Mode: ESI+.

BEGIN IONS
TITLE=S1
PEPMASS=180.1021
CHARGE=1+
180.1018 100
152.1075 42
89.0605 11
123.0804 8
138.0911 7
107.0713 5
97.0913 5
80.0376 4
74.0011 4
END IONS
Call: Tentatively fusaric acid, CCCCc1ccc(C(=O)O)nc1 (C10H13NO2, [M+H]+). Estimated probability 0.66. Retention 1094 s.
Annotated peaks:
- 180.1018: C10H14NO2+ (precursor)
- 152.1075: C9H14NO+ loss of CO
- 138.0911: C8H12NO+ loss of C2H2O
- 123.0804: C8H11O+ loss of C2H3NO
Possible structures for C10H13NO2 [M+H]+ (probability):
- fusaric acid, CCCCc1ccc(C(=O)O)nc1, p=0.66
- 5,6-bis(ethenyl)-2,2-dimethyl-4H-1,4-oxazin-3-one, C=CC1=C(C=C)OC(C)(C)C(=O)N1, p=0.04
- none of these, p=0.30

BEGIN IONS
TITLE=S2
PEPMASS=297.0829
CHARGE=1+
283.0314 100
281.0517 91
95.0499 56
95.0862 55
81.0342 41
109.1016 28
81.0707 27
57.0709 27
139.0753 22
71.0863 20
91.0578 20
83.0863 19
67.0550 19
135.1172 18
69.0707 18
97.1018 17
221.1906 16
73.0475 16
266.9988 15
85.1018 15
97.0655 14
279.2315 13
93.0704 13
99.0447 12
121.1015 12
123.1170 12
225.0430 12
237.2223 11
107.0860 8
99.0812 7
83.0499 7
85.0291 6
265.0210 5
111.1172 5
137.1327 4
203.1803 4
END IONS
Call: Fragments with one fitting formula: 99.0447 C5H7O2+, 97.0655 C6H9O+, 95.0862 C7H11+, 95.0499 C6H7O+, 93.0704 C7H9+, 85.1018 C6H13+, 85.0291 C4H5O2+, 83.0863 C6H11+, 83.0499 C5H7O+, 81.0707 C6H9+, 81.0342 C5H5O+, 71.0863 C5H11+, 69.0707 C5H9+, 67.0550 C5H7+, 57.0709 C4H9+. No confident formula. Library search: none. Retention 1094 s.

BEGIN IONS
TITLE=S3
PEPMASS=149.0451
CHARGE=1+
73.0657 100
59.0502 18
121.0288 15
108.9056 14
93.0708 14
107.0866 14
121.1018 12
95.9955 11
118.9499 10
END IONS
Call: Fragments with one fitting formula: 73.0657 C4H9O+, 59.0502 C3H7O+. Ranked ion formulas (unconfirmed): C5H9O5+ (score 0.37, explains 36%). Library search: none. Retention 1094 s.

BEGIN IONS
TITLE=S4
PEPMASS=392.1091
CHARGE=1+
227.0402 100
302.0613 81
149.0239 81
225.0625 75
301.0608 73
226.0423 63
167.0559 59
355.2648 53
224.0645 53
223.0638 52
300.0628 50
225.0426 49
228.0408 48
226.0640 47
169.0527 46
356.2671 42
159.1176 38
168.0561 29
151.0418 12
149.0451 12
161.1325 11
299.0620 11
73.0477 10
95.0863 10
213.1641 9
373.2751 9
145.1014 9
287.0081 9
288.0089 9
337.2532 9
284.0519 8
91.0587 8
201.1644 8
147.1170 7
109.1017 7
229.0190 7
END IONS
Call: Fragments with one fitting formula: 168.0561 C10H6N3+, 161.1325 C12H17+, 159.1176 C12H15+, 147.1170 C11H15+, 145.1014 C11H13+, 109.1017 C8H13+, 95.0863 C7H11+. No confident formula. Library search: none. Retention 1095 s.

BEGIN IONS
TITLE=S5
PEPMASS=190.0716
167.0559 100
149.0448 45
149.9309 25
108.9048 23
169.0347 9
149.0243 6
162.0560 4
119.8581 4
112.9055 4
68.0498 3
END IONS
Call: Reads as siloxane background ion. Estimated probability 0.95. Retention 1095 s.

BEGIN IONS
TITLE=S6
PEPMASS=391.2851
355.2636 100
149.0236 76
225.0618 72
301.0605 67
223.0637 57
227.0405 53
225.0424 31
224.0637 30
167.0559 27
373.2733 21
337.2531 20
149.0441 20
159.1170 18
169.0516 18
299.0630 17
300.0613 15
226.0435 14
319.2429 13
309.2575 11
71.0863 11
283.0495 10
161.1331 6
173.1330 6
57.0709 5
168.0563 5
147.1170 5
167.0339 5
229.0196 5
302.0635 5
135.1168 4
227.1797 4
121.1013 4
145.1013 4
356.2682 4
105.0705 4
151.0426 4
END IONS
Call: The ion is C24H39O4+. A better scan would help confirm this. Some main peaks are unassigned, so the spectrum may be mixed. Retention 1097 s.

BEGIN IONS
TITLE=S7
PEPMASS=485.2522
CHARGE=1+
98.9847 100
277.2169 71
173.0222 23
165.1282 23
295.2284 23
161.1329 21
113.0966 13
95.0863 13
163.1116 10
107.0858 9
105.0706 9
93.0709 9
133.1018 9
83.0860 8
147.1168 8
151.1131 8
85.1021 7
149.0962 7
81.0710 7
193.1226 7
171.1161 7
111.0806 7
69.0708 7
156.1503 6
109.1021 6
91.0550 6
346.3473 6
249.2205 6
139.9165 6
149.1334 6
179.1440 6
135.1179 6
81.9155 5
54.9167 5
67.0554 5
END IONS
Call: Fragments with one fitting formula: 165.1282 C11H17O+, 161.1329 C12H17+, 151.1131 C10H15O+, 149.1334 C11H17+, 147.1168 C11H15+, 135.1179 C10H15+, 133.1018 C10H13+, 113.0966 C7H13O+, 109.1021 C8H13+, 107.0858 C8H11+, 105.0706 C8H9+, 95.0863 C7H11+, 93.0709 C7H9+, 91.0550 C7H7+, 85.1021 C6H13+, 83.0860 C6H11+, 81.0710 C6H9+, 69.0708 C5H9+. Ranked ion formulas (unconfirmed): C21H42O10P+ (score 0.31, explains 100%). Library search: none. Retention 1099 s.

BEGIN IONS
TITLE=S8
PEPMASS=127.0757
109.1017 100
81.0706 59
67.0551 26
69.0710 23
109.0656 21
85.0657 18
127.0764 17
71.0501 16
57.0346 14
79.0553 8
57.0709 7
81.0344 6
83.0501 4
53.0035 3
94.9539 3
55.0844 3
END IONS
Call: Likely formula C7H10O2 ([M+H]+, ion C7H11O2+). Estimated probability 0.87. Retention 1100 s.
Annotated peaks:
- 127.0764: C7H11O2+ (precursor)
- 109.0656: C7H9O+ loss of H2O
- 85.0657: C5H9O+ loss of C2H2O
- 83.0501: C5H7O+ loss of C2H4O
- 81.0706: C6H9+ loss of CH2O2
- 81.0344: C5H5O+ loss of C2H6O
- 79.0553: C6H7+ loss of CH4O2
- 71.0501: C4H7O+ loss of C3H4O
- 69.0710: C5H9+ loss of C2H2O2
- 67.0551: C5H7+ loss of C2H4O2
- 57.0709: C4H9+ loss of C3H2O2
- 57.0346: C3H5O+ loss of C4H6O

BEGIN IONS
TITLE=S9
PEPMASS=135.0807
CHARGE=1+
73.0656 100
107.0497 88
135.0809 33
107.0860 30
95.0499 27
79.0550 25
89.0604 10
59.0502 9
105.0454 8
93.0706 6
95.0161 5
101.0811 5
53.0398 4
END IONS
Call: The ion is C9H11O+. Estimated probability 1.00. Retention 1101 s.
Annotated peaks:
- 135.0809: C9H11O+ (precursor)
- 107.0860: C8H11+ loss of CO
- 107.0497: C7H7O+ loss of C2H4
- 95.0499: C6H7O+ loss of C3H4
- 93.0706: C7H9+ loss of C2H2O
- 79.0550: C6H7+ loss of C3H4O
- 59.0502: C3H7O+ loss of C6H4

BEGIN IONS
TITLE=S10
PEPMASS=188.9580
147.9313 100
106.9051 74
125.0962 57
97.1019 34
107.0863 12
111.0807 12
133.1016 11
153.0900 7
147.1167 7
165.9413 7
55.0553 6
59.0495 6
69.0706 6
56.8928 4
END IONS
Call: Reads as inorganic or metal-containing ion. Estimated probability 0.80. Retention 1102 s.

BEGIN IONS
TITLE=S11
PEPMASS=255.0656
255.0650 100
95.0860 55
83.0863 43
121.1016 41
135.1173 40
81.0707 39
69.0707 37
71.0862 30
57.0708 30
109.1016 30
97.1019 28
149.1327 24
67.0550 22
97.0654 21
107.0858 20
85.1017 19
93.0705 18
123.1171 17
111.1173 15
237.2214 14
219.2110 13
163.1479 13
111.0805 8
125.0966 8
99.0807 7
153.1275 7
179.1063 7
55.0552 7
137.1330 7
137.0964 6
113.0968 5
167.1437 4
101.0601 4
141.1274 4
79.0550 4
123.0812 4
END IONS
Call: Fragments with one fitting formula: 113.0968 C7H13O+, 101.0601 C5H9O2+, 97.1019 C7H13+, 97.0654 C6H9O+, 83.0863 C6H11+, 81.0707 C6H9+, 71.0862 C5H11+, 69.0707 C5H9+, 67.0550 C5H7+, 57.0708 C4H9+, 55.0552 C4H7+. No confident formula. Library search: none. Retention 1103 s.

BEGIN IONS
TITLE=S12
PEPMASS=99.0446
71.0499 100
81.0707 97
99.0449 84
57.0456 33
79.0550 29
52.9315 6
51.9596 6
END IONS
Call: Tentative composition C5H7O2+. A better scan would help confirm this. Retention 1103 s.

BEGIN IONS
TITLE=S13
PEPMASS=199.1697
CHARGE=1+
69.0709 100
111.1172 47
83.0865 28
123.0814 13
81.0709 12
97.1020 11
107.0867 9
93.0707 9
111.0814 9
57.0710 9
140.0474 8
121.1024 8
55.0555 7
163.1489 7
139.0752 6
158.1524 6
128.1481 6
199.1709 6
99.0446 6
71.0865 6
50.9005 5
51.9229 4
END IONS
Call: Likely formula C12H22O2 ([M+H]+, ion C12H23O2+). Estimated probability 0.85. Retention 1105 s.
Annotated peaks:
- 199.1709: C12H23O2+ (precursor)
- 163.1489: C12H19+ loss of 2 H2O
- 121.1024: C9H13+ loss of C3H10O2
- 111.1172: C8H15+ loss of C4H8O2
- 111.0814: C7H11O+ loss of C5H12O
- 107.0867: C8H11+ loss of C4H12O2
- 99.0446: C5H7O2+
- 97.1020: C7H13+
- 93.0707: C7H9+
- 83.0865: C6H11+
- 81.0709: C6H9+
- 71.0865: C5H11+
- 69.0709: C5H9+
- 57.0710: C4H9+

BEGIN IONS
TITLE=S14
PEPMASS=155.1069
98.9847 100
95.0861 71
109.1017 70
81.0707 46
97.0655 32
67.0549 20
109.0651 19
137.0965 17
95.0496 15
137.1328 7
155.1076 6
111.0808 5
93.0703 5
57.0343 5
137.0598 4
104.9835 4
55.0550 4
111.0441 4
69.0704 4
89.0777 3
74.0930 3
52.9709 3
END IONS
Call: Likely formula C9H14O2 ([M+H]+, ion C9H15O2+). Estimated probability 0.85. Retention 1107 s.
Annotated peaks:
- 155.1076: C9H15O2+ (precursor)
- 137.0965: C9H13O+ loss of H2O
- 111.0808: C7H11O+ loss of C2H4O
- 109.1017: C8H13+ loss of CH2O2
- 109.0651: C7H9O+ loss of C2H6O
- 97.0655: C6H9O+ loss of C3H6O
- 95.0861: C7H11+ loss of C2H4O2
- 95.0496: C6H7O+ loss of C3H8O
- 93.0703: C7H9+ loss of C2H6O2
- 81.0707: C6H9+ loss of C3H6O2
- 67.0549: C5H7+ loss of C4H8O2
- 57.0343: C3H5O+ loss of C6H10O

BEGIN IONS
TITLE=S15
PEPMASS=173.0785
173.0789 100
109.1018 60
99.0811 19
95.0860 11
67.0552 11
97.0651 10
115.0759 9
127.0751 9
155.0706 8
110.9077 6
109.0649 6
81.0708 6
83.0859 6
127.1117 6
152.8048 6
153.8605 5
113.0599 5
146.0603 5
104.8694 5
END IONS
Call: Tentative composition C6H14NaO4+. This spectrum alone may not be enough to confirm it. Retention 1108 s.

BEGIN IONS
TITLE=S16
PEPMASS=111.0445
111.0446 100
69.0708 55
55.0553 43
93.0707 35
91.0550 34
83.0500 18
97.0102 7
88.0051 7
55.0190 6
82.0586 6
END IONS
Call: The ion is C6H7O2+. A better scan would help confirm this. Retention 1112 s.

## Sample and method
Source given for the study: C57BL/6
Acquired on: Q-Exactive
Study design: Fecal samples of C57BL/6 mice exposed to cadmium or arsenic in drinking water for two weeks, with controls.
Method: nanoLC Q-Exactive positive DDA
Data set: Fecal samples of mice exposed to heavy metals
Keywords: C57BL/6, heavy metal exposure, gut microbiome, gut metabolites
